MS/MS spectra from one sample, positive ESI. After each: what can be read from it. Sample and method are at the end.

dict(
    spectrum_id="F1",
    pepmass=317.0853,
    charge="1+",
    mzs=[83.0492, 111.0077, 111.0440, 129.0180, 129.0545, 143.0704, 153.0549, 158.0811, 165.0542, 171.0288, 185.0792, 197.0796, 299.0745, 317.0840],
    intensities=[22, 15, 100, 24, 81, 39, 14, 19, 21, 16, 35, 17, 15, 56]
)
Mass differences fit H2O to 299.0745. By mass alone: 153.0549 C8H9O3+, 143.0704 C7H11O3+, 111.0077 C5H3O3+, 83.0492 C5H7O+. Tentative formulas, best first: C11H18NaO9+ (91% of fragment height). Observed at 3.7 min.

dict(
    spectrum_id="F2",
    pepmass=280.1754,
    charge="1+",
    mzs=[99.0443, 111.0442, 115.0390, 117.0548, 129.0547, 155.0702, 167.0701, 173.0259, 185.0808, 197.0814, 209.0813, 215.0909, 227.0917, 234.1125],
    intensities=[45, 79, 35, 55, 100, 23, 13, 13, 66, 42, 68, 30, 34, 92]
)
By mass alone: 117.0548 C5H9O3+. Observed at 3.8 min.

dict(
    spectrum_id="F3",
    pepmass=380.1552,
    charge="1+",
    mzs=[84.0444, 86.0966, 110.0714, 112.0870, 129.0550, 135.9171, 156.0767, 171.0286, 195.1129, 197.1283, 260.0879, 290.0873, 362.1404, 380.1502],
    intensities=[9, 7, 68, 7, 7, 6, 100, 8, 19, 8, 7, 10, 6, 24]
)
By mass alone: 156.0767 C6H10N3O2+, 129.0550 C6H9O3+, 86.0966 C5H12N+, 84.0444 C4H6NO+. Observed at 3.8 min.

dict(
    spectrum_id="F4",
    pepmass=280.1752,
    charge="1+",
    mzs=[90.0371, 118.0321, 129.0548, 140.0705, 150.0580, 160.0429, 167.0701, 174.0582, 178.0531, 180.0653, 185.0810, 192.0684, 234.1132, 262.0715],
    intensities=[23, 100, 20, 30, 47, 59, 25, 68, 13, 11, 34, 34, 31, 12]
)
Unassigned. Observed at 3.9 min.

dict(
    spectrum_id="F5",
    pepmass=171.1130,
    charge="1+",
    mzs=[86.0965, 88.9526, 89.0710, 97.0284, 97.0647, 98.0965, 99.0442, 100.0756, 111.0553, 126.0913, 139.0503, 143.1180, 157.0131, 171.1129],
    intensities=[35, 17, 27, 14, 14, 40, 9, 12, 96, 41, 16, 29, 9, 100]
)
Mass differences fit CO to 143.1180, CH3NO to 126.0913. Main product ions: 126.0913 C7H12NO+, 111.0553 C5H7N2O+, 98.0965 C6H12N+, 86.0965 C5H12N+. C8H15N2O2+; most likely C8H14N2O2 as [M+H]+. No structure assigned. Confidence 0.84. Observed at 3.9 min.
Ranked candidates for C8H14N2O2 [M+H]+: 7% 2-methyl-5-propan-2-yl-2,5-dihydropyrazine-3,6-diol, CC1N=C(O)C(C(C)C)N=C1O; 5% 3-(2-methylpropyl)piperazine-2,5-dione, CC(C)CC1NC(=O)CNC1=O; 88% other

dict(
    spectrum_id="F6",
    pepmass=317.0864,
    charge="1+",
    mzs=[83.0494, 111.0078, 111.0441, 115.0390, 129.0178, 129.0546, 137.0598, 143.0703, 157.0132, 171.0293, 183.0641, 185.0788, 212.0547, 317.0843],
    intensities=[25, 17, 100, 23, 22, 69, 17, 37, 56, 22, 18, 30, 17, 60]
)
Mass differences fit C6H10O4 to 171.0293. Best ion formula, uncertain: C13H17O9+. Another ion of the same compound would help confirm this. Confidence 0.52. Observed at 4.0 min.

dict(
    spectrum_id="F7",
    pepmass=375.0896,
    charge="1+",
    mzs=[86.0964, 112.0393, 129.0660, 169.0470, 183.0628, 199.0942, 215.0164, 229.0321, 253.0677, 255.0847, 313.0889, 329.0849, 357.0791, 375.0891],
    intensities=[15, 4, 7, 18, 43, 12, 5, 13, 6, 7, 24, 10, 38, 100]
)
Mass differences fit H2O to 357.0791, CH2O2 to 329.0849, C6H10O4 to 229.0321. By mass alone: 129.0660 C5H9N2O2+, 112.0393 C5H6NO2+, 86.0964 C5H12N+. Tentative formulas, best first: C11H15N6O9+ (92% of fragment height). Observed at 4.0 min.

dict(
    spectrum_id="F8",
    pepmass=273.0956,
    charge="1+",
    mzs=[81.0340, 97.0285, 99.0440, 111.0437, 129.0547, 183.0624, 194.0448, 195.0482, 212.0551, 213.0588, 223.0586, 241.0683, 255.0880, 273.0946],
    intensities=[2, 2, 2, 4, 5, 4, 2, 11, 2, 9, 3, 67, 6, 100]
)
Mass differences fit CH4O to 241.0683, C6H6 to 195.0482. By mass alone: 129.0547 C6H9O3+. Tentative formulas, best first: C10H18NaO7+ (65% of fragment height). Observed at 4.0 min.

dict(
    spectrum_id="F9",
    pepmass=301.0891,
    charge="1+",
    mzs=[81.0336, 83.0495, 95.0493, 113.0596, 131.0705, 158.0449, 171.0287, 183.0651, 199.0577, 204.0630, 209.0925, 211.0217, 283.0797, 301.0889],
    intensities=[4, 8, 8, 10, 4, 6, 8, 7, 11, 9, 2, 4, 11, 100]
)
Mass differences fit H2O to 283.0797. By mass alone: 131.0705 C6H11O3+, 95.0493 C6H7O+, 83.0495 C5H7O+, 81.0336 C5H5O+. Observed at 4.0 min.

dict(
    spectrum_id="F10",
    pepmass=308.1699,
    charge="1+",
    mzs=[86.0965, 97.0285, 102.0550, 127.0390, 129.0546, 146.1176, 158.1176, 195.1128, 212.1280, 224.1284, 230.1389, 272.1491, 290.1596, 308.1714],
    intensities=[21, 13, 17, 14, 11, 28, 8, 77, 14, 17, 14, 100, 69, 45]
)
Mass differences fit H2O to 290.1596, 2 H2O to 272.1491, C6H10O5 to 146.1176. C13H26NO7+; most likely C13H25NO7 as [M+H]+. No structure assigned. Confidence 0.84. Observed at 4.1 min.

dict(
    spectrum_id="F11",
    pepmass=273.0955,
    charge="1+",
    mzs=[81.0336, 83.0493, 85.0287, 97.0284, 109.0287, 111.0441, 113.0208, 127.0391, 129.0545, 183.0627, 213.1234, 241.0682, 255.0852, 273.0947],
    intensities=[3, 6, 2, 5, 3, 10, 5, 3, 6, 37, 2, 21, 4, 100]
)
Mass differences fit H2O to 255.0852, CH4O to 241.0682. By mass alone: 127.0391 C6H7O3+, 111.0441 C6H7O2+, 109.0287 C6H5O2+, 83.0493 C5H7O+, 81.0336 C5H5O+. Tentative formulas, best first: C10H18NaO7+ (89% of fragment height). Observed at 4.1 min.

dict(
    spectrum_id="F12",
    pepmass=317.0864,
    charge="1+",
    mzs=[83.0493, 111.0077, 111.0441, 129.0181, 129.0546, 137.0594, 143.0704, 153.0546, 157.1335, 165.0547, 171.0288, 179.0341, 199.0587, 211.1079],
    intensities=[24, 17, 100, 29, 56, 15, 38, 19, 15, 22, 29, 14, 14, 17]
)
Mass differences fit C6H10O4 to 171.0288. Best ion formula, uncertain: C13H17O9+. A better scan would help confirm this. Confidence 0.83. Observed at 4.2 min.

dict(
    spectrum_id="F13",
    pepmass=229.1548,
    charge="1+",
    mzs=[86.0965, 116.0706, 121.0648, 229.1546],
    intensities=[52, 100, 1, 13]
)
Tentatively H-Ile-Pro-OH, CCC(C)C(N)C(=O)N1CCCC1C(=O)O or a related isomer (C11H20N2O3, [M+H]+). Likely class: Carboxylic acids and derivatives. Confidence 0.56. Observed at 4.2 min.
Ranked candidates for C11H20N2O3 [M+H]+: 46% H-Ile-Pro-OH, CCC(C)C(N)C(=O)N1CCCC1C(=O)O; 24% Leucylproline, CC(C)CC(N)C(=O)N1CCCC1C(=O)O; 30% other

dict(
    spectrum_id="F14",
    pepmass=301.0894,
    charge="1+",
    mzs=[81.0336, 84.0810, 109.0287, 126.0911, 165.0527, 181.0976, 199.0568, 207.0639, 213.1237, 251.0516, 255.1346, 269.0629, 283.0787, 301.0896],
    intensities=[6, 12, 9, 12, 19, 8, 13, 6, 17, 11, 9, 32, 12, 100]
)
Mass differences fit H2O to 283.0787, CH4O to 269.0629. By mass alone: 109.0287 C6H5O2+, 84.0810 C5H10N+, 81.0336 C5H5O+. Observed at 4.2 min.

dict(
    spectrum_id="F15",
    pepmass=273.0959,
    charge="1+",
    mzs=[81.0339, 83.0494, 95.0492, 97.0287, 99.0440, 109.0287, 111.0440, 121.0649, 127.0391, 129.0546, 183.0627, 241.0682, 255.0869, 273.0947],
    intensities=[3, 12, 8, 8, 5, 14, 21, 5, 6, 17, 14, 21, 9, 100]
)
Mass differences fit C6H10O4 to 127.0391, C6H10O5 to 111.0440. By mass alone: 127.0391 C6H7O3+, 121.0649 C8H9O+, 109.0287 C6H5O2+, 97.0287 C5H5O2+, 95.0492 C6H7O+, 83.0494 C5H7O+, 81.0339 C5H5O+. Observed at 4.3 min.

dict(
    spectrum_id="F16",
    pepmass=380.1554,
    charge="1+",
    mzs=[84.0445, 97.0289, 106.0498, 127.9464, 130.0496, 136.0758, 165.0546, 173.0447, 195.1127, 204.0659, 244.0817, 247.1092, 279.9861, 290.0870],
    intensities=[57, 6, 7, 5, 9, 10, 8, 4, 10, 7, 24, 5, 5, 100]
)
By mass alone: 136.0758 C8H10NO+, 130.0496 C5H8NO3+, 106.0498 C3H8NO3+, 97.0289 C5H5O2+, 84.0445 C4H6NO+. Observed at 4.3 min.

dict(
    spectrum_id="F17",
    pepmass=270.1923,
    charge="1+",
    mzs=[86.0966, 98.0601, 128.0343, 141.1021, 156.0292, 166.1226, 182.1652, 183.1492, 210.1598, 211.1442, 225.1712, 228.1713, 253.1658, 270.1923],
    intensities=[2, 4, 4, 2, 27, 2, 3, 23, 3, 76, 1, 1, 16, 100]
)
Mass differences fit NH3 to 253.1658. Main product ions: 253.1658 C12H21N4O2+, 211.1442 C11H19N2O2+, 183.1492 C10H19N2O+. Tentatively cyclo(L-Leu-Arg), CC(C)CC1NC(=O)C(CCCNC(=N)N)NC1=O or a related isomer (C12H23N5O2, [M+H]+). Likely class: Carboxylic acids and derivatives. Confidence 0.50. Observed at 4.3 min.
Ranked candidates for C12H23N5O2 [M+H]+: 36% cyclo(L-Leu-Arg), CC(C)CC1NC(=O)C(CCCNC(=N)N)NC1=O; 8% CCC(C)C1NC(=O)C(CCCNC(=N)N)NC1=O (in silico); 56% other

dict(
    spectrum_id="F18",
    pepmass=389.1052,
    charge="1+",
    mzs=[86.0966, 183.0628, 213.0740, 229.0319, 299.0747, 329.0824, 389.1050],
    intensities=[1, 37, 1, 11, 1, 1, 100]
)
Assigned ions: 229.0319 C7H10NaO7+, 183.0628 C7H12NaO4+. C14H22NaO11+; most likely C14H22O11 as [M+Na]+. No structure assigned. Confidence 0.82. Observed at 4.3 min.

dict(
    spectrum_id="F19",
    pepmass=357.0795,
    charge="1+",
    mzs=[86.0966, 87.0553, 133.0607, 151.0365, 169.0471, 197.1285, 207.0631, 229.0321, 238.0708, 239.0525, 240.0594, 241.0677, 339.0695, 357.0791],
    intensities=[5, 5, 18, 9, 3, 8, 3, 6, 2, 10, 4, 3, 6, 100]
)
Mass differences fit H2O to 339.0695. By mass alone: 87.0553 C3H7N2O+, 86.0966 C5H12N+. Tentative formulas, best first: C11H13N6O8+ (88% of fragment height). Observed at 4.3 min.

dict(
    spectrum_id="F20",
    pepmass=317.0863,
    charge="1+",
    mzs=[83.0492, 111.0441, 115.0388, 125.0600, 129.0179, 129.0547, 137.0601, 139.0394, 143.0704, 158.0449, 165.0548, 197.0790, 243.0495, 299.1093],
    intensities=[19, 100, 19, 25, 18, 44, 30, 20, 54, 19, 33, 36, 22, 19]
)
By mass alone: 143.0704 C7H11O3+, 139.0394 C7H7O3+, 125.0600 C7H9O2+, 115.0388 C5H7O3+, 111.0441 C6H7O2+. Observed at 4.4 min.

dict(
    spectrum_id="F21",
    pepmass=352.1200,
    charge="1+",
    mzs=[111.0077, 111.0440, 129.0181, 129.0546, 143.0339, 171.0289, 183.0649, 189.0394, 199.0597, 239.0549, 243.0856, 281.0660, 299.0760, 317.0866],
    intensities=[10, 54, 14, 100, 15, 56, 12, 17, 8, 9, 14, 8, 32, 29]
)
By mass alone: 111.0077 C5H3O3+. Observed at 4.4 min.

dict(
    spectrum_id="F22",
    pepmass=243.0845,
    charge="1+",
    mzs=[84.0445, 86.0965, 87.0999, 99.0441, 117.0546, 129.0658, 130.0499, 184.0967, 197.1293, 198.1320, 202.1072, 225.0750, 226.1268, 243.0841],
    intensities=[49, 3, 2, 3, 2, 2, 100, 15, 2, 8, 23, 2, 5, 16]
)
By mass alone: 84.0445 C4H6NO+. Observed at 4.4 min.

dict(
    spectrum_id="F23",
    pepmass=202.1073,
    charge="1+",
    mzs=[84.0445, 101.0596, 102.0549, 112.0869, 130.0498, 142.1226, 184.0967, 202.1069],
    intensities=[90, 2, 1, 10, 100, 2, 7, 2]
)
C9H16NO4+; most likely C9H15NO4 as [M+H]+. No structure assigned. Likely class: Carboxylic acids and derivatives. Confidence 0.86. Observed at 4.4 min.

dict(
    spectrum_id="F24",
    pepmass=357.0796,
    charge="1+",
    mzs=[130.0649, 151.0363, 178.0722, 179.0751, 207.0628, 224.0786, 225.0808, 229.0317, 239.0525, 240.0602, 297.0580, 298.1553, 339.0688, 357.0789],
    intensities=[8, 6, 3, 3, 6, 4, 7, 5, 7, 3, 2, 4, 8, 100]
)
Mass differences fit H2O to 339.0688, C2H4O2 to 297.0580. C13H18NaO10+; most likely C13H18O10 as [M+Na]+. No structure assigned. Likely class: Carboxylic acids and derivatives. A better scan would help confirm this. Confidence 0.85. Observed at 4.4 min.

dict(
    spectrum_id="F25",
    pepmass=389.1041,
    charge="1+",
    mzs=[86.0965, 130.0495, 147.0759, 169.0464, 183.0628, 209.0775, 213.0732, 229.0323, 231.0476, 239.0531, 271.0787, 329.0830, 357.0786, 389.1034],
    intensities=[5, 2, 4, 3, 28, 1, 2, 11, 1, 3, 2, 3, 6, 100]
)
Mass differences fit CH4O to 357.0786, C2H4O2 to 329.0830. By mass alone: 147.0759 C5H11N2O3+, 130.0495 C5H8NO3+, 86.0965 C5H12N+. Tentative formulas, best first: C12H25N2O8S2+ (95% of fragment height). Observed at 4.4 min.

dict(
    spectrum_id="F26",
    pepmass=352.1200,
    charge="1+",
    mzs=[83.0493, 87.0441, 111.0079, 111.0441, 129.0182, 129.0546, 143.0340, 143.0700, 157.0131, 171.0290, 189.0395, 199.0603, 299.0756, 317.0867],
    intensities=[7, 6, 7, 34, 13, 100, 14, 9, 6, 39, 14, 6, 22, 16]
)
By mass alone: 111.0079 C5H3O3+, 87.0441 C4H7O2+, 83.0493 C5H7O+. Tentative formulas, best first: C11H23NNaO10+ (81% of fragment height). Observed at 4.5 min.

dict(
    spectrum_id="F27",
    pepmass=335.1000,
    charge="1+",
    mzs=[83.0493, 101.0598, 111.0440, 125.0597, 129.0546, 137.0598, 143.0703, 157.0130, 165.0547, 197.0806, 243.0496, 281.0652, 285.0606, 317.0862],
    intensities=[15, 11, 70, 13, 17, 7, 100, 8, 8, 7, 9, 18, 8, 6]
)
By mass alone: 101.0598 C5H9O2+, 83.0493 C5H7O+. Tentative formulas, best first: C12H20N2O7P+ (89% of fragment height); C14H15N4O6+ (93% of fragment height); C14H23O5S2+ (97% of fragment height). The first would be C12H19N2O7P as [M+H]+. Observed at 4.5 min.

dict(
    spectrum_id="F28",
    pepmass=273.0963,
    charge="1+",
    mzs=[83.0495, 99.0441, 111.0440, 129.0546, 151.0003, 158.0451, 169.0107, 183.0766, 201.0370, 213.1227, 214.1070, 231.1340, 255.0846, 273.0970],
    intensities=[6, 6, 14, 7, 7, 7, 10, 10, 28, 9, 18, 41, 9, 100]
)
Mass differences fit H2O to 255.0846, C6H10O5 to 111.0440. By mass alone: 99.0441 C5H7O2+, 83.0495 C5H7O+. Observed at 4.5 min.

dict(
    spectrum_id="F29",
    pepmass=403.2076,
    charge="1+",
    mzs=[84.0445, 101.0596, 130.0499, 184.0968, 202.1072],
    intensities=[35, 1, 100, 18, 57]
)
The ion at 202.1072 would be the monomer if this is a proton-bound dimer. By mass alone: 130.0499 C5H8NO3+, 84.0445 C4H6NO+. Observed at 4.7 min.

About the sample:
Species: Serratia plymuthica
Instrument: Q-Exactive
Preparation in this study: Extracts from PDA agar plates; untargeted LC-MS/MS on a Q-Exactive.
Treatment: monoculture
Medium: PDA agar
Project: Fusarium - Serratia Interaction
Keywords: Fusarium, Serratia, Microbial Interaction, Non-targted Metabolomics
